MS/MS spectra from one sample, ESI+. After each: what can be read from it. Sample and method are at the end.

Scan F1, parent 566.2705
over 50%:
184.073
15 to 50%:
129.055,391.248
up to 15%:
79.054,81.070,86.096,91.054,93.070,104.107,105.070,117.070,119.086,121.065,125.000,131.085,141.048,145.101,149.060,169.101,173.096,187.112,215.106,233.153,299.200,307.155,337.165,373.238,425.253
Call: Losses from the precursor: C2H8NO4P to 425.253. Small ions: 145.101 C11H13+, 131.085 C10H11+, 104.107 C5H14NO+, 93.070 C7H9+, 91.054 C7H7+, 86.096 C5H12N+, 81.070 C6H9+, 79.054 C6H7+. Formula candidates: C25H45NO11P+ 0.17. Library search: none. Retention 3.3 min.

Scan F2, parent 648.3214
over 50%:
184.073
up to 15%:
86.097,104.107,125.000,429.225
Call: Small ions: 104.107 C5H14NO+, 86.097 C5H12N+. Formula: undetermined. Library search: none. Retention 3.3 min.

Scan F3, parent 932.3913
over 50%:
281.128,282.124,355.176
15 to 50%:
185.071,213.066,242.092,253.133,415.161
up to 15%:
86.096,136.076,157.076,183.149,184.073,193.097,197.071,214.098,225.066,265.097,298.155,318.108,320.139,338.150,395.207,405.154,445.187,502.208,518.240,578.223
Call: Small ions: 157.076 C10H9N2+, 86.096 C5H12N+. Formula: undetermined. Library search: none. Retention 3.4 min.

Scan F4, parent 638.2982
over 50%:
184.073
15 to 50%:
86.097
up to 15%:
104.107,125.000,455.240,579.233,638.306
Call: Small ions: 104.107 C5H14NO+, 86.097 C5H12N+. Formula: undetermined. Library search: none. Retention 3.4 min.

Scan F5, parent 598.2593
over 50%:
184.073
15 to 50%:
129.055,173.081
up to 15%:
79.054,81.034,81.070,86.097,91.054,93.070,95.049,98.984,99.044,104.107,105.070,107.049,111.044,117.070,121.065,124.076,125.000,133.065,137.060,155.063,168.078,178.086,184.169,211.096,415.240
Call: Small ions: 105.070 C8H9+, 104.107 C5H14NO+, 91.054 C7H7+, 86.097 C5H12N+, 81.070 C6H9+, 79.054 C6H7+. Formula candidates: C39H36NO5+ 0.12. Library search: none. Retention 3.4 min.

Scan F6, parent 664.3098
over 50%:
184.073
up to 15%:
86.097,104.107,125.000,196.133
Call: Small ions: 104.107 C5H14NO+, 86.097 C5H12N+. Formula: undetermined. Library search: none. Retention 3.4 min.

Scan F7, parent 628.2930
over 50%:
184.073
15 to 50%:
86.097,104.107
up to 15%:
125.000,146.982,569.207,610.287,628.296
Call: Small ions: 104.107 C5H14NO+, 86.097 C5H12N+. Formula: undetermined. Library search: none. Retention 3.4 min.

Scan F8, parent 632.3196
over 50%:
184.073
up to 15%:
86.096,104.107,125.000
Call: Small ions: 104.107 C5H14NO+, 86.096 C5H12N+. Formula candidates: C30H51NO11P+ 0.13. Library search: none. Retention 3.4 min.

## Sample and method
Sample origin: Tunicata
Instrument: 6545 Q-TOF LC/MS
Preparation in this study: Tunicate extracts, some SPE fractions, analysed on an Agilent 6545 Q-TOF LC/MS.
Method: Agilent 6545 Q-TOF LC/MS
Material: tunicate
Dataset: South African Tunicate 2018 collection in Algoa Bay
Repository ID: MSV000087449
